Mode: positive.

{"spectrum_id": "F1", "precursor_mz": 302.1964, "ms2": [[102.091, 100, "C5H12NO+"], [123.116, 42, "C9H15+ (C6H13NO5 lost)"], [302.196, 26, "precursor"], [128.107, 10, "C7H14NO+ (C8H14O4 lost)"], [84.083, 9], [85.067, 8], [110.070, 6], [103.095, 6], [81.070, 6, "C6H9+"], [101.023, 5, "C4H5O3+"]]}
Assignment: Tentatively CC1(C)CC(OC(=O)CCC(=O)O)CC(C)(C)N1CCO (C15H27NO5, [M+H]+). (p = 0.64). Retention 0.8 min.
Ranked candidates for C15H27NO5 [M+H]+: CC1(C)CC(OC(=O)CCC(=O)O)CC(C)(C)N1CCO (0.64); CC1(C)CC(O)CC(C)(C)N1CCOC(=O)CCC(=O)O (0.05); CCON1C(C)(C)CC(OC(=O)CCC(=O)O)CC1(C)C (0.04); CC(O)N1C(C)(C)CC(OC(=O)CCC(=O)O)CC1(C)C (0.03); other (0.24)

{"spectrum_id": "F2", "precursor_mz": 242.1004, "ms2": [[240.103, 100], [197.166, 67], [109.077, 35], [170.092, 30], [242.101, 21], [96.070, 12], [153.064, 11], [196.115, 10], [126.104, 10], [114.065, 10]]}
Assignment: Composition C9H17NNaO5+; not identified further. This ion alone may not settle the call. Much of the strong signal is not assigned to this ion. Retention 0.6 min.

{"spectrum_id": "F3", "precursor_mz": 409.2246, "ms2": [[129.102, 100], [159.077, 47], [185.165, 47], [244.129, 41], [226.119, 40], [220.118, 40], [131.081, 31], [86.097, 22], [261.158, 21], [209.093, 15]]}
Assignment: Small ions: 86.097 C5H12N+. Commonly read as 86.097 (leucine or isoleucine immonium), though other structures fit. Formula: undetermined. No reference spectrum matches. Retention 0.7 min.

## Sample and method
Source given for the study: food metagenome
Instrument: maXis
Preparation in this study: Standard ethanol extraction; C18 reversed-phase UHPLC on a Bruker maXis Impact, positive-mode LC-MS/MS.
Run details: method: C18 RP-UHPLC, positive mode, maXis Impact; extract: ethanol; material: chicken and gravy baby food
Project: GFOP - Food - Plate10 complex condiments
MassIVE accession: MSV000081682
